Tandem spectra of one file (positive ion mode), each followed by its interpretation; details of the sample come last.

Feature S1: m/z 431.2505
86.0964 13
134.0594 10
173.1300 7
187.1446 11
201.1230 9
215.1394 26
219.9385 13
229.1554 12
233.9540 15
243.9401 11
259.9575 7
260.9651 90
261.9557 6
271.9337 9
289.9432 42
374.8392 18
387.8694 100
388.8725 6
Best ion formula, uncertain: C19H35N4O7+. This scan alone may not settle the call. Some main peaks are unassigned, so the spectrum may be mixed. Retention time: 3.9 min.

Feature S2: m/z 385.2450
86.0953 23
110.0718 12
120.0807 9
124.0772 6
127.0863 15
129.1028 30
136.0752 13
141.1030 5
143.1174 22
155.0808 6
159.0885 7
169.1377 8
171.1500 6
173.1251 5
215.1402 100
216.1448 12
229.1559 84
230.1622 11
Likely formula C18H32N4O5 ([M+H]+, ion C18H33N4O5+). Retention time: 3.9 min.

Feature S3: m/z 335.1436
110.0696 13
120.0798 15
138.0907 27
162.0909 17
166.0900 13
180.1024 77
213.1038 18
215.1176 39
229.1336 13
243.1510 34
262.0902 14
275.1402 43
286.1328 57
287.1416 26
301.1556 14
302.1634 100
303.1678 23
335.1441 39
Precursor loses H2S to 301.1556. Candidate ion formulas, none certain: C17H23N2O3S+ (84% of fragment height). The first would be C17H22N2O3S as [M+H]+. If C17H23N2O3S+: peaks explained: 301.1556 C17H21N2O3+, 275.1402 C15H19N2O3+, 262.0902 C14H16NO2S+, 229.1336 C14H17N2O+, 215.1176 C13H15N2O+, 180.1024 C10H14NO2+, 166.0900 C6H16NO2S+, 162.0909 C10H12NO+, 138.0907 C8H12NO+, 120.0798 C8H10N+. Retention time: 3.9 min.

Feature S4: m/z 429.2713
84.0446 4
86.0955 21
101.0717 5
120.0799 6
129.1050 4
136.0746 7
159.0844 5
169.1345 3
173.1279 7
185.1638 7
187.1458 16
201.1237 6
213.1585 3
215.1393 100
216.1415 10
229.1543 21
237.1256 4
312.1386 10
Ion formula C20H37N4O6+; adduct and structure open. This scan alone may not settle the call. Retention time: 4.0 min.
Peak formulas, by exact mass: m/z 86.0955 C5H12N+ | m/z 101.0717 C4H9N2O+ | m/z 120.0799 C8H10N+ | m/z 173.1279 C8H17N2O2+ | m/z 185.1638 C10H21N2O+ | m/z 201.1237 C9H17N2O3+ | m/z 215.1393 C10H19N2O3+ | m/z 229.1543 C11H21N2O3+

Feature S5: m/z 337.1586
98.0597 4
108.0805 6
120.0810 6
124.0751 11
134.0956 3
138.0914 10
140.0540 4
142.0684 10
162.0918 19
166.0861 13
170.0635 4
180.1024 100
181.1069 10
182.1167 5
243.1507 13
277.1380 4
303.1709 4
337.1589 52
Best ion formula, uncertain: C17H25N2O3S+. Retention time: 4.0 min.
Peak formulas, by exact mass: m/z 98.0597 C5H8NO+ | m/z 108.0805 C7H10N+ | m/z 120.0810 C8H10N+ | m/z 124.0751 C7H10NO+ | m/z 138.0914 C8H12NO+ | m/z 142.0684 C7H12NS+ | m/z 162.0918 C10H12NO+ | m/z 166.0861 C9H12NO2+ | m/z 180.1024 C10H14NO2+ | m/z 182.1167 C10H16NO2+ | m/z 303.1709 C17H23N2O3+ loss of H2S | m/z 337.1589 C17H25N2O3S+ (precursor)

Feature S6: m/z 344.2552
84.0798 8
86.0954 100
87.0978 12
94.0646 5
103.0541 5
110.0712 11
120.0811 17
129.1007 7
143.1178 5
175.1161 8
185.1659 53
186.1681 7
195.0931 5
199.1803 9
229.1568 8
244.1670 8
Likely formula C17H33N3O4 ([M+H]+, ion C17H34N3O4+). This scan alone may not settle the call. Retention time: 4.1 min.
Peak formulas, by exact mass: m/z 84.0798 C5H10N+ | m/z 86.0954 C5H12N+ | m/z 94.0646 C6H8N+ | m/z 103.0541 C8H7+ | m/z 110.0712 C5H8N3+ | m/z 120.0811 C8H10N+ | m/z 143.1178 C7H15N2O+ | m/z 199.1803 C11H23N2O+

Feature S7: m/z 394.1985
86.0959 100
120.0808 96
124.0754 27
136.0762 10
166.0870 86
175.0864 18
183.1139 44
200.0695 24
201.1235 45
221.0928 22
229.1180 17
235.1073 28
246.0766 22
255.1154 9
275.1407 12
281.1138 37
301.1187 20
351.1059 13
Likely formula C19H27N3O6 ([M+H]+, ion C19H28N3O6+). Retention time: 4.1 min.
Ranked candidates for C19H27N3O6 [M+H]+: Leu-Asp-Phe, CC(C)CC(N)C(=O)NC(CC(=O)O)C(=O)NC(Cc1ccccc1)C(=O)O 30% | Ile-Asp-Phe, CCC(C)C(N)C(=O)NC(CC(=O)O)C(=O)NC(Cc1ccccc1)C(=O)O 4% | other 66%
Peak formulas, by exact mass: m/z 86.0959 C5H12N+ | m/z 120.0808 C8H10N+ | m/z 124.0754 C7H10NO+ | m/z 136.0762 C8H10NO+ | m/z 166.0870 C9H12NO2+ | m/z 175.0864 C10H11N2O+ | m/z 200.0695 C12H10NO2+ | m/z 201.1235 C9H17N2O3+ | m/z 221.0928 C11H13N2O3+ | m/z 229.1180 C10H17N2O4+ | m/z 235.1073 C12H15N2O3+ | m/z 246.0766 C13H12NO4+ | m/z 275.1407 C18H17N3+• | m/z 281.1138 C13H17N2O5+ | m/z 301.1187 C16H17N2O4+ loss of C3H11NO2

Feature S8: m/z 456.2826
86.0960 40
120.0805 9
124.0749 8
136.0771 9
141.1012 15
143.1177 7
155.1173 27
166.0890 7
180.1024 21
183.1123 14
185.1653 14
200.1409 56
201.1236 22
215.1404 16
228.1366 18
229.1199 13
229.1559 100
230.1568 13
Likely formula C21H37N5O6 ([M+H]+, ion C21H38N5O6+). Retention time: 4.1 min.
Peak formulas, by exact mass: m/z 86.0960 C5H12N+ | m/z 120.0805 C8H10N+ | m/z 124.0749 C7H10NO+ | m/z 141.1012 C7H13N2O+ | m/z 143.1177 C7H15N2O+ | m/z 155.1173 C8H15N2O+ | m/z 180.1024 C10H14NO2+ | m/z 183.1123 C9H15N2O2+ | m/z 185.1653 C10H21N2O+ | m/z 201.1236 C9H17N2O3+ | m/z 215.1404 C13H17N3+• | m/z 229.1199 C13H15N3O+• | m/z 229.1559 C14H19N3+•

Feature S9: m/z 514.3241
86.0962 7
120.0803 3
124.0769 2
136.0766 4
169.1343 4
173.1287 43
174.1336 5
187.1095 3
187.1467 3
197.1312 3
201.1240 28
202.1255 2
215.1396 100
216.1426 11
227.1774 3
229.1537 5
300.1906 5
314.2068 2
Likely formula C24H43N5O7 ([M+H]+, ion C24H44N5O7+). This scan alone may not settle the call. Retention time: 4.1 min.
Peak formulas, by exact mass: m/z 86.0962 C5H12N+ | m/z 173.1287 C8H17N2O2+ | m/z 201.1240 C9H17N2O3+ | m/z 215.1396 C10H19N2O3+ | m/z 229.1537 C11H21N2O3+ | m/z 300.1906 C14H26N3O4+

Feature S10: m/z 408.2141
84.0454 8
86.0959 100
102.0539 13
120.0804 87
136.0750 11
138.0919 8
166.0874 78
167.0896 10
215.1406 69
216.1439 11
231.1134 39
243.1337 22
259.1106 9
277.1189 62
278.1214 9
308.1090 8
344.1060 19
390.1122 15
Likely formula C20H29N3O6 ([M+H]+, ion C20H30N3O6+). Retention time: 4.1 min.
Ranked candidates for C20H29N3O6 [M+H]+: Ile-Glu-Phe, CCC(C)C(N)C(=O)NC(CCC(=O)O)C(=O)NC(Cc1ccccc1)C(=O)O 17% | Leu-Glu-Phe, CC(C)CC(N)C(=O)NC(CCC(=O)O)C(=O)NC(Cc1ccccc1)C(=O)O 13% | other 70%
Peak formulas, by exact mass: m/z 86.0959 C5H12N+ | m/z 102.0539 C4H8NO2+ | m/z 120.0804 C8H10N+ | m/z 136.0750 C8H10NO+ | m/z 138.0919 C8H12NO+ | m/z 215.1406 C13H17N3+• | m/z 231.1134 C13H15N2O2+ | m/z 243.1337 C11H19N2O4+ | m/z 259.1106 C19H15O+ | m/z 277.1189 C14H17N2O4+

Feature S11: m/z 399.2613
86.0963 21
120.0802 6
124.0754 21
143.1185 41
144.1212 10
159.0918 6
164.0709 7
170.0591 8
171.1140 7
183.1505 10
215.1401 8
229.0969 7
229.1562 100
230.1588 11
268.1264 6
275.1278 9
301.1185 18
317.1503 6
Likely formula C19H34N4O5 ([M+H]+, ion C19H35N4O5+). Retention time: 4.1 min.

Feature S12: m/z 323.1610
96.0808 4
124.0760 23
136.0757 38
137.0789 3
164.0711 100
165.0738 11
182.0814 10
Best ion formula, uncertain: C16H23N2O5+. Retention time: 4.1 min.
Peak formulas, by exact mass: m/z 124.0760 C7H10NO+ | m/z 136.0757 C8H10NO+ | m/z 164.0711 C9H10NO2+ | m/z 182.0814 C9H12NO3+

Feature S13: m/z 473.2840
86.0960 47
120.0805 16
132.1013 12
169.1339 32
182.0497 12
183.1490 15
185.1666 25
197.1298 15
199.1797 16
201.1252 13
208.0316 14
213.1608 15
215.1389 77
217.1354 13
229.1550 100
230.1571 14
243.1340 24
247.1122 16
Small ions: 169.1339 C9H17N2O+, 120.0805 C8H10N+, 86.0960 C5H12N+. Often a marker: 120.0805 (phenylalanine immonium), 86.0960 (leucine or isoleucine immonium); isomers are possible. Retention time: 4.2 min.

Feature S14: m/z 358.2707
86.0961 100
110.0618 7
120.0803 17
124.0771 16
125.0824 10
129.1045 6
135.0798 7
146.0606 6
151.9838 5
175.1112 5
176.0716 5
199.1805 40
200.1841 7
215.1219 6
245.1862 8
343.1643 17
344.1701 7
Tentatively Leu-Leu-Ile, CCC(C)C(NC(=O)C(CC(C)C)NC(=O)C(N)CC(C)C)C(=O)O or a related isomer (C18H35N3O4, [M+H]+). Retention time: 4.2 min.
Ranked candidates for C18H35N3O4 [M+H]+: Leu-leu-leu, CC(C)CC(N)C(=O)NC(CC(C)C)C(=O)NC(CC(C)C)C(=O)O 13% | Leu-Leu-Ile, CCC(C)C(NC(=O)C(CC(C)C)NC(=O)C(N)CC(C)C)C(=O)O 4% | Ile-Ile-Ile, CCC(C)C(N)C(=O)NC(C(=O)NC(C(=O)O)C(C)CC)C(C)CC 3% | other 80%
Peak formulas, by exact mass: m/z 86.0961 C5H12N+ | m/z 120.0803 C8H10N+ | m/z 135.0798 C9H11O+ | m/z 146.0606 C9H8NO+ | m/z 175.1112 C12H15O+ | m/z 199.1805 C11H23N2O+ | m/z 245.1862 C12H25N2O3+

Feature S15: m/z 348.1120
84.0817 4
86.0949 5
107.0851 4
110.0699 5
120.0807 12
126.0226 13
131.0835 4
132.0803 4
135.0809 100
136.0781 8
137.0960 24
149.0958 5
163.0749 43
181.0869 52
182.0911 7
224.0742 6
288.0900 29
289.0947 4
Best ion formula, uncertain: C14H22NO7S+. Retention time: 4.2 min.
Peak formulas, by exact mass: m/z 120.0807 C8H10N+ | m/z 126.0226 C2H8NO3S+ | m/z 135.0809 C9H11O+ | m/z 136.0781 C5H14NOS+ | m/z 137.0960 C9H13O+ | m/z 149.0958 C10H13O+ | m/z 163.0749 C10H11O2+ | m/z 224.0742 C11H14NO2S+ | m/z 288.0900 C12H18NO5S+ loss of C2H4O2

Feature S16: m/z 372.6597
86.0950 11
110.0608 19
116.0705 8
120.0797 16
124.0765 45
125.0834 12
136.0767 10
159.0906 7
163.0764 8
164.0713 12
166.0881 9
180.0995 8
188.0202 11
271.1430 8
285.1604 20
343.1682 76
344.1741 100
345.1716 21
Small ions: 124.0765 C7H10NO+, 116.0705 C5H10NO2+, 110.0608 C6H8NO+. Retention time: 4.3 min.

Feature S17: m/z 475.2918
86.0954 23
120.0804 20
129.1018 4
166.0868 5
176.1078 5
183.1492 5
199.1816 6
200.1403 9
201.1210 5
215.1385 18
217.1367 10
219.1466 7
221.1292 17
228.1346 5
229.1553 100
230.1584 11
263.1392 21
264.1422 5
Likely formula C25H38N4O5 ([M+H]+, ion C25H39N4O5+). This scan alone may not settle the call. Retention time: 4.3 min.
Peak formulas, by exact mass: m/z 120.0804 C8H10N+ | m/z 129.1018 C6H13N2O+ | m/z 166.0868 C9H12NO2+ | m/z 176.1078 C11H14NO+ | m/z 183.1492 C10H19N2O+ | m/z 215.1385 C10H19N2O3+ | m/z 221.1292 C12H17N2O2+ | m/z 228.1346 C10H18N3O3+ | m/z 229.1553 C11H21N2O3+ | m/z 263.1392 C14H19N2O3+

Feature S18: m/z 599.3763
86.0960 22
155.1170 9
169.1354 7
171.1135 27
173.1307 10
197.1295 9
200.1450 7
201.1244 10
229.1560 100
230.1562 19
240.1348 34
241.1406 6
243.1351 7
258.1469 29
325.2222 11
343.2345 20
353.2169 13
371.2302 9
Likely formula C28H50N6O8 ([M+H]+, ion C28H51N6O8+). This scan alone may not settle the call. Retention time: 4.3 min.
Peak formulas, by exact mass: m/z 86.0960 C5H12N+ | m/z 155.1170 C8H15N2O+ | m/z 171.1135 C8H15N2O2+ | m/z 197.1295 C10H17N2O2+ | m/z 229.1560 C14H19N3+• | m/z 240.1348 C11H18N3O3+ | m/z 343.2345 C16H31N4O4+

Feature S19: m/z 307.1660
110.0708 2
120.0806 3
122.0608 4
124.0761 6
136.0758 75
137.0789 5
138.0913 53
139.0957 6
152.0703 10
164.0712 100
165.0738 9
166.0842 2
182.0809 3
Candidate ion formulas, none certain: C16H23N2O4+ (72% of fragment height). The first would be C16H22N2O4 as [M+H]+. If C16H23N2O4+: fragments: 164.0712 C9H10NO2+, 152.0703 C8H10NO2+, 138.0913 C8H12NO+, 136.0758 C8H10NO+, 124.0761 C7H10NO+, 122.0608 C7H8NO+. Retention time: 4.3 min.

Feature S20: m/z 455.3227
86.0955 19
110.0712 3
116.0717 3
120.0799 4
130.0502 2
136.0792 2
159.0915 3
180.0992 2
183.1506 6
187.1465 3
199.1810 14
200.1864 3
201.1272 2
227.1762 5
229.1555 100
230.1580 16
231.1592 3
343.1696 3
Likely formula C23H42N4O5 ([M+H]+, ion C23H43N4O5+). Likely class: Polypeptides. This scan alone may not settle the call. Retention time: 4.3 min.
Peak formulas, by exact mass: m/z 86.0955 C5H12N+ | m/z 199.1810 C11H23N2O+ | m/z 227.1762 C12H23N2O2+ | m/z 229.1555 C11H21N2O3+

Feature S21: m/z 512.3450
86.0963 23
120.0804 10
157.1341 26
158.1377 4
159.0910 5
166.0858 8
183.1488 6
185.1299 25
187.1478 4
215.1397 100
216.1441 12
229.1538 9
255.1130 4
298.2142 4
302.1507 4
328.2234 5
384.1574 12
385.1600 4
Likely formula C25H45N5O6 ([M+H]+, ion C25H46N5O6+). Retention time: 4.4 min.
Ranked candidates for C25H45N5O6 [M+H]+: CCC(C)C(NC(=O)C(C)N)C(=O)NC(CC(C)C)C(=O)N1CCCC1C(=O)NC(C(=O)O)C(C)C (in silico) 4% | CC(C)CC(NC(=O)C(C)N)C(=O)NC(CC(C)C)C(=O)N1CCCC1C(=O)NC(C(=O)O)C(C)C (in silico) 4% | CCC(C)C(NC(=O)C(C)N)C(=O)NC(C(=O)N1CCCC1C(=O)NC(C(=O)O)C(C)C)C(C)CC (in silico) 3% | other 89%
Peak formulas, by exact mass: m/z 86.0963 C5H12N+ | m/z 120.0804 C8H10N+ | m/z 157.1341 C8H17N2O+ | m/z 159.0910 C10H11N2+ | m/z 166.0858 C9H12NO2+ | m/z 183.1488 C10H19N2O+ | m/z 187.1478 C14H19+ | m/z 215.1397 C10H19N2O3+ | m/z 229.1538 C11H21N2O3+ | m/z 255.1130 C15H15N2O2+ | m/z 328.2234 C16H30N3O4+

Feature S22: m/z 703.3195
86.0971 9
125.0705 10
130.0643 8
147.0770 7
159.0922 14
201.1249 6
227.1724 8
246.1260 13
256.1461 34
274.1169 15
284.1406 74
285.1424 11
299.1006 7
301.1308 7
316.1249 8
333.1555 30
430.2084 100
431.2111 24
Likely NC(=O)CCC(NC(=O)C(Cc1c[nH]c2ccccc12)NC(=O)C1CCCN1C(=O)C(Cc1c[nH]c2ccccc12)NC(=O)C(N)CO)C(=O)O or a close isomer (C35H42N8O8, [M+H]+). Likely class: Polypeptides. Retention time: 4.4 min.
Ranked candidates for C35H42N8O8 [M+H]+: NC(=O)CCC(NC(=O)C(Cc1c[nH]c2ccccc12)NC(=O)C1CCCN1C(=O)C(Cc1c[nH]c2ccccc12)NC(=O)C(N)CO)C(=O)O 72% | other 28%
Peak formulas, by exact mass: m/z 86.0971 C5H12N+ | m/z 125.0705 C6H9N2O+ | m/z 130.0643 C9H8N+ | m/z 147.0770 C5H11N2O3+ | m/z 159.0922 C10H11N2+ | m/z 227.1724 C8H19N8+ | m/z 246.1260 C15H18O3+• | m/z 256.1461 C17H20O2+• | m/z 299.1006 C12H11N8O2+ | m/z 316.1249 C11H18N5O6+ | m/z 430.2084 C21H28N5O5+

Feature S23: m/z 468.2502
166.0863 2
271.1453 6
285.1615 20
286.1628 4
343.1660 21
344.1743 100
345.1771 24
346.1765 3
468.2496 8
Best ion formula, uncertain: C26H34N3O5+. May be an in-source fragment. Retention time: 4.5 min.
Peak formulas, by exact mass: m/z 271.1453 C16H19N2O2+ | m/z 343.1660 C19H23N2O4+ | m/z 344.1743 C19H24N2O4+• | m/z 468.2496 C26H34N3O5+ (precursor)

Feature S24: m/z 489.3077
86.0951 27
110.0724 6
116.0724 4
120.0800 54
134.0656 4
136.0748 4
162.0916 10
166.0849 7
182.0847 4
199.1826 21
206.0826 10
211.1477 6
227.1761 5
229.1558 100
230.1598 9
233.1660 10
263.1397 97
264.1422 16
Likely formula C26H40N4O5 ([M+H]+, ion C26H41N4O5+). Retention time: 4.5 min.
Peak formulas, by exact mass: m/z 120.0800 C8H10N+ | m/z 136.0748 C8H10NO+ | m/z 162.0916 C10H12NO+ | m/z 206.0826 C14H10N2+• | m/z 211.1477 C16H19+ | m/z 227.1761 C12H23N2O2+ | m/z 229.1558 C11H21N2O3+ | m/z 233.1660 C14H21N2O+ | m/z 263.1397 C14H19N2O3+

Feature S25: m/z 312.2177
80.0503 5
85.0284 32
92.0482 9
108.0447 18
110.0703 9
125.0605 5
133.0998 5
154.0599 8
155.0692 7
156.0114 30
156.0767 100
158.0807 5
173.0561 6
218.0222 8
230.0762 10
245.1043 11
Small ions: 110.0703 C5H8N3+, 108.0447 C6H6NO+, 85.0284 C4H5O2+. Retention time: 4.8 min.

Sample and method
Organism: Kyphosus vaigiensis
Instrument: maXis
Preparation in this study: Gut section extracts analysed by untargeted LC-MS/MS on a maXis qTOF instrument; extraction blanks included.
Study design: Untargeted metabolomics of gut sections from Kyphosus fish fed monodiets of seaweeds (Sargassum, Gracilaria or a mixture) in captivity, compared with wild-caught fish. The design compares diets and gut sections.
This injection: material: hindgut; setting: farmed; treatment: Gracilaria diet
Data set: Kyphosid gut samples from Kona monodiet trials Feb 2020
